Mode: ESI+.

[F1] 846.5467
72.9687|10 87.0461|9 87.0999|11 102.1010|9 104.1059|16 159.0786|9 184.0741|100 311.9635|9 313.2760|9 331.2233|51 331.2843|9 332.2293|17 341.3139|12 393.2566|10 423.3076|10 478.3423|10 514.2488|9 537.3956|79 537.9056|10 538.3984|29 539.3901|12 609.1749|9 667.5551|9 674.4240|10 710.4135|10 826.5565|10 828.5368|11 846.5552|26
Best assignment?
Tentative composition C44H81NO12P+. A better scan would help confirm this. (p = 0.80). Retention 8.2 min.
Annotated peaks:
  m/z 331.2843 C19H39O4+
  m/z 478.3423 C28H49NO3P+
  m/z 537.3956 C31H56NO4P+•
  m/z 674.4240 C31H65NO12P+
  m/z 828.5368 C44H79NO11P+ (loss of H2O)
  m/z 846.5552 C44H81NO12P+ (precursor)

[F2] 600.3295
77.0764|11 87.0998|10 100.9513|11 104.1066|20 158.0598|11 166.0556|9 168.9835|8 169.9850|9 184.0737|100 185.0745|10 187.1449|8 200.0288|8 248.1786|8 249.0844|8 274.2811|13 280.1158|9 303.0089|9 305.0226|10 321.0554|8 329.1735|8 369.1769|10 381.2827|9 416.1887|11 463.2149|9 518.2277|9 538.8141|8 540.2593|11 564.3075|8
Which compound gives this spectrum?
Tentative composition C30H51NO9P+. (p = 0.82). Retention 4.9 min.
Annotated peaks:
  m/z 104.1066 C5H14NO+
  m/z 158.0598 C10H8NO+
  m/z 169.9850 C2H5NO6P+
  m/z 564.3075 C30H47NO7P+ (loss of 2 H2O)

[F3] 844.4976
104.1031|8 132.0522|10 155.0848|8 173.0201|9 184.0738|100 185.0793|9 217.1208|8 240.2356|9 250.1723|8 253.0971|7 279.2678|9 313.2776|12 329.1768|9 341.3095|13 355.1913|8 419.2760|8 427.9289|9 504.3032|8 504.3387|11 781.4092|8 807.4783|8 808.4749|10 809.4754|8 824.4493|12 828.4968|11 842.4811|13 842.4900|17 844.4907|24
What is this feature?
Mass differences fit 2 H2O to 808.4749. Low-mass fragments fit 155.0848 C12H11+. No confident formula. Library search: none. Retention 7.4 min.

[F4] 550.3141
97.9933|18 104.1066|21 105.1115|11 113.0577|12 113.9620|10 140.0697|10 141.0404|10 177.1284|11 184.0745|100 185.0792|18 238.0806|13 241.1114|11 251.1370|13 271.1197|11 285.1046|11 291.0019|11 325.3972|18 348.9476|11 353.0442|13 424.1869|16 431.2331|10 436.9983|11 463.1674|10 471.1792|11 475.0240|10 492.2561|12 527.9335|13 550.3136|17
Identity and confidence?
Tentative composition C26H49NO9P+. Likely class: Glycerophospholipids. (p = 0.74). Retention 5.3 min.
Annotated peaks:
  m/z 104.1066 C5H14NO+
  m/z 140.0697 C7H10NO2+
  m/z 177.1284 C12H17O+
  m/z 271.1197 C16H17NO3+•
  m/z 431.2331 C25H36O4P+
  m/z 550.3136 C26H49NO9P+ (precursor)

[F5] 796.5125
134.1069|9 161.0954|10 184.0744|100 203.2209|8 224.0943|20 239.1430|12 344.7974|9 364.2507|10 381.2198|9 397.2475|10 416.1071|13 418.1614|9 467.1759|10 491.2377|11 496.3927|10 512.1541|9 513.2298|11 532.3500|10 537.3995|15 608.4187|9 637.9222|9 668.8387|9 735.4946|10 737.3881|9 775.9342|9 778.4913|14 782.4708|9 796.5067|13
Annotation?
Tentatively the lipid PS 37:5 (C43H74NO10P, [M+H]+). (p = 0.57). Retention 8.3 min.
Annotated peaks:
  m/z 161.0954 C11H13O+
  m/z 239.1430 C17H19O+
  m/z 397.2475 C21H35NO6+•
  m/z 491.2377 C23H40O9P+
  m/z 496.3927 C29H55NO3P+
  m/z 735.4946 C42H72O8P+ (loss of CH3NO2)
  m/z 796.5067 C43H75NO10P+ (precursor)

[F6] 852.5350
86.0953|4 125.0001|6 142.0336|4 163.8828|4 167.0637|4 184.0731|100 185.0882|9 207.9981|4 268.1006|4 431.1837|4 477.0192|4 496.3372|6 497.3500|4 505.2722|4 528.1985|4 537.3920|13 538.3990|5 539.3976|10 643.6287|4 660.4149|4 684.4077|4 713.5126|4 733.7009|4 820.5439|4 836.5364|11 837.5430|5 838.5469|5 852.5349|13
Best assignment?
Ion C46H79NO11P+, likely [M+H]+ of C46H78NO11P; structure open. (p = 0.74). Retention 8.3 min.
Annotated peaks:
  m/z 125.0001 C2H6O4P+
  m/z 496.3372 C24H51NO7P+
  m/z 505.2722 C28H42O6P+
  m/z 852.5349 C46H79NO11P+ (precursor)
Ranked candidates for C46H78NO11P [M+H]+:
  CCCCCC=CCC=CCC=CCCCCC(=O)OCC(COP(=O)([O-])OCC[N+](C)(C)C)OC(=O)CCCC=CCC1C(=O)CC(O)C1C=CC(O)CCCCC 0.05
  CCCCCC=CCC=CCC=CCCCCC(=O)OCC(COP(=O)([O-])OCC[N+](C)(C)C)OC(=O)CCCC=CCC1C(O)CC(=O)C1C=CC(O)CCCCC 0.05
  other 0.90

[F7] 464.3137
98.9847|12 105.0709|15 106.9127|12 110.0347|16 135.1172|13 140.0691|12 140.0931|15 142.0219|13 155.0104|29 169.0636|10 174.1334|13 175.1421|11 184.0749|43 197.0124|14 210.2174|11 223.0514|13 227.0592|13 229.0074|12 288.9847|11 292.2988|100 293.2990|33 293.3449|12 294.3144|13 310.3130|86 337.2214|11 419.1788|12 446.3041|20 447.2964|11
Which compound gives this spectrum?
The ion is C23H47NO6P+. Retention 7.1 min.

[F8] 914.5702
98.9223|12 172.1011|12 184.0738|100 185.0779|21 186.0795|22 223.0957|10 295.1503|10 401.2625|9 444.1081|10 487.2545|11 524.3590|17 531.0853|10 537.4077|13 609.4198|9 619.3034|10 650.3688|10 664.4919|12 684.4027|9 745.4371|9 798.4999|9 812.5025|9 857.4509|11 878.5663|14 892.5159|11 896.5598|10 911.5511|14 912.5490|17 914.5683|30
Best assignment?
Tentative composition C48H85NO13P+. A better scan would help confirm this. (p = 0.80). Retention 7.9 min.
Annotated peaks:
  m/z 223.0957 C12H15O4+
  m/z 524.3590 C29H50NO7+
  m/z 537.4077 C32H58O4P+
  m/z 650.3688 C31H57NO11P+
  m/z 664.4919 C35H71NO8P+
  m/z 812.5025 C43H75NO11P+
  m/z 896.5598 C48H83NO12P+ (loss of H2O)
  m/z 914.5683 C48H85NO13P+ (precursor)

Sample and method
Sample origin: Mus musculus
Instrument: maXis
Sample: health: healthy; method: extraction ethanol-water (9:1); C18 positive ESI; sex: female; extract: ethanol-water (9:1); genotype: germ free
Dataset: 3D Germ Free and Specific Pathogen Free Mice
